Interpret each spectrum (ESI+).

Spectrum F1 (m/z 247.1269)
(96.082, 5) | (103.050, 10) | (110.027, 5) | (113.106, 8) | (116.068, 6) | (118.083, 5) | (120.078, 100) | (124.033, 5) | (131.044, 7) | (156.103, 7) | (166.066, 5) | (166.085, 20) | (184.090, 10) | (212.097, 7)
Ion formula probably C10H19N2O5+. tR 0.5 min.

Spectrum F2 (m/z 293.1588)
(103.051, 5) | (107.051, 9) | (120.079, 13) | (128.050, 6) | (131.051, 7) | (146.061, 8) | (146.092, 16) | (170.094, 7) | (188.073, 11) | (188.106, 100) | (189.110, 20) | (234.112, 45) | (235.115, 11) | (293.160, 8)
Ion C14H21N4O3+, likely [M+H]+ of C14H20N4O3; structure open. Likely class: Carboxylic acids and derivatives. tR 2.4 min.
Peaks: 120.079 = C8H10N+; 146.092 = C5H12N3O2+; 170.094 = C12H12N+; 188.106 = C12H14NO+; 234.112 = C13H16NO3+ loss of CH5N3; 293.160 = C14H21N4O3+ (precursor)
Candidates for C14H20N4O3 [M+H]+, with the chance of each: 0.16 N=C(N)NCCCC(=O)NC(Cc1ccccc1)C(=O)O (in silico); 0.84 something else

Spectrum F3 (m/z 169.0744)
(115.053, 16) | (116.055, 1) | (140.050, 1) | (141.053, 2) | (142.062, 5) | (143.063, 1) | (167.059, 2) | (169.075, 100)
Tentatively Norharman, c1ccc2c(c1)[nH]c1cnccc12 (C11H8N2, [M+H]+). This scan alone may not settle the call. tR 2.6 min.
Peaks: 115.053 = C9H7+ loss of C2H2N2; 169.075 = C11H9N2+ (precursor)
Candidates for C11H8N2 [M+H]+, with the chance of each: 0.58 Norharman, c1ccc2c(c1)[nH]c1cnccc12; 0.04 Carboline, c1ccc2c(c1)[nH]c1ncccc12; 0.38 something else

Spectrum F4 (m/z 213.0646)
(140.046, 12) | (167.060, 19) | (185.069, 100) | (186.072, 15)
Ion C12H9N2O2+, likely [M+H]+ of C12H8N2O2; structure open. This scan alone may not settle the call. tR 2.6 min.
Peaks: 185.069 = C11H9N2O+ loss of CO
Candidates for C12H8N2O2 [M+H]+, with the chance of each: 0.11 9H-beta-carboline-3-carboxylic acid, O=C(O)c1cc2c3ccccc3nc-2c[nH]1; 0.04 9H-pyrido[3,4-b]indole-3-carboxylic acid, O=C(O)c1cc2c(cn1)[nH]c1ccccc12; 0.85 something else

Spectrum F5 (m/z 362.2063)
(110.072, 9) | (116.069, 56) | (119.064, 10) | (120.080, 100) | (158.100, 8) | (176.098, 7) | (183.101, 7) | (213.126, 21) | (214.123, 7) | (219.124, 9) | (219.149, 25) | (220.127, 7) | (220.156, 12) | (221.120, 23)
Ion formula probably C19H28N3O4+. tR 2.7 min.
Peaks: 116.069 = C5H10NO2+; 120.080 = C8H10N+; 183.101 = C10H15O3+; 213.126 = C15H17O+; 220.127 = C8H18N3O4+; 220.156 = C13H20N2O+•
Candidates for C19H27N3O4 [M+H]+, with the chance of each: 0.33 Phe-Val-Pro, CC(C)C(NC(=O)C(N)Cc1ccccc1)C(=O)N1CCCC1C(=O)O; 0.15 Val-Phe-Pro, CC(C)C(N)C(=O)NC(Cc1ccccc1)C(=O)N1CCCC1C(=O)O; 0.52 something else

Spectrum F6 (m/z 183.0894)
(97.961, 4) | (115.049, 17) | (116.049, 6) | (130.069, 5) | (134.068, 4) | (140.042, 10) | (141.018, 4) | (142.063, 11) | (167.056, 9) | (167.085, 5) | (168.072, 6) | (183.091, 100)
Low-mass fragments fit 116.049 C8H6N+. Formula: undetermined. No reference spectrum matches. tR 2.9 min.

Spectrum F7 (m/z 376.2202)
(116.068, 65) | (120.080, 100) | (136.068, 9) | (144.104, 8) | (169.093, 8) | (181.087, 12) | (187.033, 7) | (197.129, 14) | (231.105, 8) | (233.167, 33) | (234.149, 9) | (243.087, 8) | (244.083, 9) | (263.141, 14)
Ion formula probably C20H30N3O4+. tR 3.0 min.
Peaks: 120.080 = C8H10N+; 181.087 = C13H11N+•; 263.141 = C19H19O+
Candidates for C20H29N3O4 [M+H]+, with the chance of each: 0.23 Leu-Phe-Pro, CC(C)CC(N)C(=O)NC(Cc1ccccc1)C(=O)N1CCCC1C(=O)O; 0.17 Ile-Phe-Pro, CCC(C)C(N)C(=O)NC(Cc1ccccc1)C(=O)N1CCCC1C(=O)O; 0.06 Phe-Ile-Pro, CCC(C)C(NC(=O)C(N)Cc1ccccc1)C(=O)N1CCCC1C(=O)O; 0.05 Phe-Leu-Pro, CC(C)CC(NC(=O)C(N)Cc1ccccc1)C(=O)N1CCCC1C(=O)O; 0.49 something else

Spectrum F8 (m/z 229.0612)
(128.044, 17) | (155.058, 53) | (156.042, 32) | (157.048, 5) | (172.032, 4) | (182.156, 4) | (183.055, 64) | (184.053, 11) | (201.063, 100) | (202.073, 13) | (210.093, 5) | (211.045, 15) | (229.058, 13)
Ion C12H9N2O3+, likely [M+H]+ of C12H8N2O3; structure open. This scan alone may not settle the call. tR 3.5 min.
Peaks: 156.042 = C10H6NO+ loss of C2H3NO2; 183.055 = C11H7N2O+ loss of CH2O2; 201.063 = C11H9N2O2+ loss of CO; 229.058 = C12H9N2O3+ (precursor)

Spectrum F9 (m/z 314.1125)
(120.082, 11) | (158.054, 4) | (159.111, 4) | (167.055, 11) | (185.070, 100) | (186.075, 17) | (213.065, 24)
[M+H]+ of C16H15N3O4, probably CC(O)C(NC(=O)c1cc2c(cn1)[nH]c1ccccc12)C(=O)O. tR 3.5 min.
Peaks: 158.054 = C5H8N3O3+; 167.055 = C8H9NO3+•; 185.070 = C11H9N2O+; 213.065 = C12H9N2O2+
Candidates for C16H15N3O4 [M+H]+, with the chance of each: 0.70 CC(O)C(NC(=O)c1cc2c(cn1)[nH]c1ccccc12)C(=O)O; 0.30 something else

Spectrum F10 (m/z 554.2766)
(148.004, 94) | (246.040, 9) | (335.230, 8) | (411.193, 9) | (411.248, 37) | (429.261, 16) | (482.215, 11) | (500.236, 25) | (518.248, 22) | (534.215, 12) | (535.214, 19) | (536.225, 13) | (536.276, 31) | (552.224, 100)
Ion formula probably C26H45NNaO8S+. This scan alone may not settle the call. tR 4.0 min.
Peaks: 148.004 = C4H6NO3S+

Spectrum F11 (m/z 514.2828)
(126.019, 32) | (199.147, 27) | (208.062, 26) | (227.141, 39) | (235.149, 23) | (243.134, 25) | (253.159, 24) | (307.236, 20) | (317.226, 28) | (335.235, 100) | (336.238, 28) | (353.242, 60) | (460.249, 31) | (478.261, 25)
Tentatively 7-oxo-taurodeoxycholate, CC(CCC(=O)NCCS(=O)(=O)O)C1CCC2C3C(=O)CC4CC(O)CCC4(C)C3CC(O)C12C or a related isomer (C26H43NO7S, [M+H]+). Likely class: Steroids and steroid derivatives. tR 4.0 min.
Peaks: 126.019 = C5H4NO3+; 199.147 = C15H19+; 208.062 = C7H14NO4S+; 227.141 = C16H19O+; 235.149 = C15H23S+; 253.159 = C15H25OS+; 317.226 = C21H33S+; 353.242 = C24H33O2+; 460.249 = C26H38NO4S+ loss of 3 H2O; 478.261 = C26H40NO5S+ loss of 2 H2O
Candidates for C26H43NO7S [M+H]+, with the chance of each: 0.25 7-oxo-taurodeoxycholate, CC(CCC(=O)NCCS(=O)(=O)O)C1CCC2C3C(=O)CC4CC(O)CCC4(C)C3CC(O)C12C; 0.07 CC(CCC(=O)NCCS(=O)(=O)O)C1CCC23C4C(CC(O)C12C)C1(C)CCC(O)CC1CC43O; 0.03 CC(CCC(=O)NCCS(=O)(=O)O)C1CCC2C3C(=O)C(O)C4CC(O)CCC4(C)C3CCC12C (in silico); 0.65 something else

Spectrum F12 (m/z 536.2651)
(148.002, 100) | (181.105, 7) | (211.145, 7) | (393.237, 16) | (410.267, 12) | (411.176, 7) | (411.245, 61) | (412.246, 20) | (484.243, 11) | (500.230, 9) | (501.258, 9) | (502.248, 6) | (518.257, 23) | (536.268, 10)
Tentatively CC(CCC(=O)NCCS(=O)(=O)O)C1CCC2C3C(O)CC4CC(O)CCC4(C)C3CC(=O)C12C or a related isomer (C26H43NO7S, [M+Na]+). Likely class: Steroids and steroid derivatives. tR 4.1 min.
Peaks: 181.105 = C7H17O5+; 411.176 = C19H32NaO6S+; 411.245 = C24H36NaO4+

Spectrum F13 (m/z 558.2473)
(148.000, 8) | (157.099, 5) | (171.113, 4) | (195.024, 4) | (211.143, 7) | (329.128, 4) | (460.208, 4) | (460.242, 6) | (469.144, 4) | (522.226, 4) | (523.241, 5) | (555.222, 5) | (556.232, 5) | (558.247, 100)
Ion formula probably C28H41NNaO7S+. tR 4.1 min.
Peaks: 148.000 = C5H3NNaO3+; 157.099 = C12H13+; 329.128 = C15H23NO5S+•; 558.247 = C28H41NNaO7S+ (precursor)

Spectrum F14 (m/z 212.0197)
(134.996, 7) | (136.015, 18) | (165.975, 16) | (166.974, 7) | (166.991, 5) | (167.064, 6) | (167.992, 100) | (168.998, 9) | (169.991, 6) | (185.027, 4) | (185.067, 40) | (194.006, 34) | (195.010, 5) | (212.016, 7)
Ion formula C9H10NOS2+; adduct and structure open. This scan alone may not settle the call. tR 4.1 min.

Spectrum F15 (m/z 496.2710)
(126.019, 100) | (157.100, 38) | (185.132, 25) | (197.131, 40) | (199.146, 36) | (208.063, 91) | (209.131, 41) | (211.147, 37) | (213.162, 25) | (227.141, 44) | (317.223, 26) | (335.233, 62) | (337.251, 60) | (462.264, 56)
Ion formula C26H42NO6S+; adduct and structure open. Likely class: Steroids and steroid derivatives. tR 4.2 min.
Peaks: 157.100 = C12H13+; 185.132 = C14H17+; 197.131 = C15H17+; 199.146 = C15H19+; 208.063 = C7H14NO4S+; 209.131 = C16H17+; 211.147 = C16H19+; 213.162 = C16H21+; 227.141 = C16H19O+; 317.223 = C24H29+; 335.233 = C24H31O+; 337.251 = C24H33O+

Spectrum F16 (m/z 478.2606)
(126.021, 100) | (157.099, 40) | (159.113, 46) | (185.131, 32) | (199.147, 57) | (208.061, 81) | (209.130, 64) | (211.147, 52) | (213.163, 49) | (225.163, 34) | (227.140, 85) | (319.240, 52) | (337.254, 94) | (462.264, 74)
Tentatively CC(CCC(=O)NCCS(=O)(=O)O)C1CCC2C3C(O)CC4CC(=O)CCC4(C)C3CC(O)C12C or a related isomer (C26H43NO7S, [M+H-2H2O]+). tR 4.2 min.
Peaks: 126.021 = C2H8NO3S+; 157.099 = C12H13+; 185.131 = C14H17+; 199.147 = C15H19+; 208.061 = C7H14NO4S+; 209.130 = C16H17+; 211.147 = C16H19+; 213.163 = C16H21+; 225.163 = C17H21+; 319.240 = C24H31+; 337.254 = C21H37OS+

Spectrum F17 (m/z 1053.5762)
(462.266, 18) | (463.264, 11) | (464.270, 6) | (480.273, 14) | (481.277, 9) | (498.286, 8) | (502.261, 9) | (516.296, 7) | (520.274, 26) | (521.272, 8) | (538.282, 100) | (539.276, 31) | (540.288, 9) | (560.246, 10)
Ion formula C52H90N2NaO14S2+; adduct and structure open. Much of the strong signal is not assigned to this ion. tR 4.4 min.

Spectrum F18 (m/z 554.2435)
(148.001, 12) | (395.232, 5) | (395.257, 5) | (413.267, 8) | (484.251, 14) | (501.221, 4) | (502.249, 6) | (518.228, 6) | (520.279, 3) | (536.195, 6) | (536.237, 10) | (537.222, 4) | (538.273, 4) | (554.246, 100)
Ion formula probably C29H36N3O8+. This scan alone may not settle the call. tR 4.4 min.

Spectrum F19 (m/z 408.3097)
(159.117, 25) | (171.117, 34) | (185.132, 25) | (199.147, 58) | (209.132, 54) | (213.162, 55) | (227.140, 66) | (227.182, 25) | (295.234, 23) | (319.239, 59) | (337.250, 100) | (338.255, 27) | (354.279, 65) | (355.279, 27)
Ion formula probably C24H42NO4+. This scan alone may not settle the call. tR 4.6 min.

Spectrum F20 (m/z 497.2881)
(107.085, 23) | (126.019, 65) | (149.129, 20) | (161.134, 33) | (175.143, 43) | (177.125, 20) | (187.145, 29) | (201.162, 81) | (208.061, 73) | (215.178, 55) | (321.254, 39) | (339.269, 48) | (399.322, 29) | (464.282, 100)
Ion formula probably C27H45O6S+. This scan alone may not settle the call. Much of the strong signal is not assigned to this ion. tR 4.8 min.

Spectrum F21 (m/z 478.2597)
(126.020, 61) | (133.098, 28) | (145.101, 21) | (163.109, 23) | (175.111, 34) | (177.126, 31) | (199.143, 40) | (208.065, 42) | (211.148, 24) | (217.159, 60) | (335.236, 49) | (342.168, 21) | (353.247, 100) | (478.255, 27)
Ion C26H40NO5S+, likely [M+H]+ of C26H39NO5S; structure open. Likely class: Steroids and steroid derivatives. tR 4.9 min.
Peaks: 126.020 = C2H8NO3S+; 145.101 = C11H13+; 175.111 = C12H15O+; 177.126 = C12H17O+; 211.148 = C16H19+; 478.255 = C26H40NO5S+ (precursor)
Candidates, with the chance of each: 0.17 CC(CCC(=O)NCCS(=O)(=O)O)C1CCC2C3C=CC4=CC(=O)CCC4(C)C3CCC12C as [M+H]+ (in silico); 0.06 CC(CCC(=O)NCCS(=O)(=O)O)C1CCC2C3C(O)CC4=CC(=O)CCC4(C)C3CCC12C as [M+H-H2O]+; 0.77 something else

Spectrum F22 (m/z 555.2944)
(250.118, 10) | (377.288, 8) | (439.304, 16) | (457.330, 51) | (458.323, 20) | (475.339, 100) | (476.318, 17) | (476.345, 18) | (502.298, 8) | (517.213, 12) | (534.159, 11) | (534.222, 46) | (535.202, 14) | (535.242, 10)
Ion C27H48NaO8S+, likely [M+Na]+ of C27H48O8S; structure open. tR 4.9 min.

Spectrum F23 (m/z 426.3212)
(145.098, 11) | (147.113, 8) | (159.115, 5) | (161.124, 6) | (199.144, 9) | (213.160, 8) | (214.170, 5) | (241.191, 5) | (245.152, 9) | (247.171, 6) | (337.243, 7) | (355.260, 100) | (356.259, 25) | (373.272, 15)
Likely cholic acid, CC(CCC(=O)O)C1CCC2C3C(O)CC4CC(O)CCC4(C)C3CC(O)C12C or a close isomer (C24H40O5, [M+NH4]+). Likely class: Steroids and steroid derivatives. tR 5.0 min.
Peaks: 159.115 = C12H15+; 355.260 = C24H35O2+ loss of H9NO3; 373.272 = C24H37O3+ loss of 2 H2O + NH3
Candidates for C24H40O5 [M+NH4]+, with the chance of each: 0.28 Muricholic acid, CC(CCC(=O)O)C1CCC2C3C(O)C(O)C4CC(O)CCC4(C)C3CCC12C; 0.11 cholic acid, CC(CCC(=O)O)C1CCC2C3C(O)CC4CC(O)CCC4(C)C3CC(O)C12C; 0.61 something else

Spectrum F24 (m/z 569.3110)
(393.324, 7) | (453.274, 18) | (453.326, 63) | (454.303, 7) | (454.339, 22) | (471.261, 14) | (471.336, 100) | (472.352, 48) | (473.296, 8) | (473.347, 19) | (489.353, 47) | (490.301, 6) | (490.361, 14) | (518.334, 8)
Ion formula probably C28H50NaO8S+. This scan alone may not settle the call. tR 5.2 min.

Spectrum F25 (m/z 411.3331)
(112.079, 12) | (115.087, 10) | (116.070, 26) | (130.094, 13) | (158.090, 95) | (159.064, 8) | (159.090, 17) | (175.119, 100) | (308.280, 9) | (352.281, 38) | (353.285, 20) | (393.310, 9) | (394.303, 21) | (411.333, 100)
Low-mass fragments fit 116.070 C5H10NO2+. Formula: undetermined. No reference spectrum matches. tR 5.2 min.

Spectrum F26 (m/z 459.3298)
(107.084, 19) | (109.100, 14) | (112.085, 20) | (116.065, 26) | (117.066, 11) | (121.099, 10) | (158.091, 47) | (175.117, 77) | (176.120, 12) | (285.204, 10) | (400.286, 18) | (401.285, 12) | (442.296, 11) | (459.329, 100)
Probably FA 20:5 amide of arginine, C26H42N4O3, as [M+H]+. tR 5.3 min.
Peaks: 107.084 = C8H11+; 109.100 = C8H13+; 112.085 = C5H10N3+; 117.066 = C4H9N2O2+; 121.099 = C9H13+; 158.091 = C6H12N3O2+; 175.117 = C6H15N4O2+; 285.204 = C17H25N4+; 459.329 = C26H43N4O3+ (precursor)

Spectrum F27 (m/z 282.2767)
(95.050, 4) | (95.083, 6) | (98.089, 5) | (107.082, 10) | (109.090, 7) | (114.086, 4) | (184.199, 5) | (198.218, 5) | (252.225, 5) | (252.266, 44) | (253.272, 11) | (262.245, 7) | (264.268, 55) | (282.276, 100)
Ion formula C18H36NO+; adduct and structure open. This scan alone may not settle the call. tR 5.4 min.
Peaks: 252.266 = C17H34N+ loss of CH2O; 264.268 = C18H34N+ loss of H2O; 282.276 = C18H36NO+ (precursor)

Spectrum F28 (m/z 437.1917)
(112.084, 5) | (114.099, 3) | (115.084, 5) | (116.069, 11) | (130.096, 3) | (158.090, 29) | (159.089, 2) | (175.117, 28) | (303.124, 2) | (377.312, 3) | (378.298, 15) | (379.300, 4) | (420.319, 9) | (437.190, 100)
Ion formula probably C24H30NaO6+. This scan alone may not settle the call. tR 5.4 min.

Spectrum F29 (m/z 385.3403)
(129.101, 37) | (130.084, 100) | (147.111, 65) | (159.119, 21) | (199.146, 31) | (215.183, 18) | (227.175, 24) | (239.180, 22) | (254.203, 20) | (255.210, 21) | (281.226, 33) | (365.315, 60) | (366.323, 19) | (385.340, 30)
Tentatively Lys-C16:0, CCCCCCCCCCCCCCCC(=O)NC(CCCCN)C(=O)O or a related isomer (C22H44N2O3, [M+H]+). This scan alone may not settle the call. tR 5.5 min.
Peaks: 129.101 = C6H13N2O+; 130.084 = C6H12NO2+; 147.111 = C6H15N2O2+; 199.146 = C15H19+; 227.175 = C12H23N2O2+; 385.340 = C22H45N2O3+ (precursor)
Candidates for C22H44N2O3 [M+H]+, with the chance of each: 0.13 2-amino-6-(hexadecanoylamino)hexanoic acid, CCCCCCCCCCCCCCCC(=O)NCCCCC(N)C(=O)O; 0.10 Lys-C16:0, CCCCCCCCCCCCCCCC(=O)NC(CCCCN)C(=O)O; 0.77 something else

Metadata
Source given for the study: animalia
Instrument: maXis
Preparation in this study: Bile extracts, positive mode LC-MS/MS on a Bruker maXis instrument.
Sample: method: positive mode LC-MS/MS, maXis; material: bile
Project: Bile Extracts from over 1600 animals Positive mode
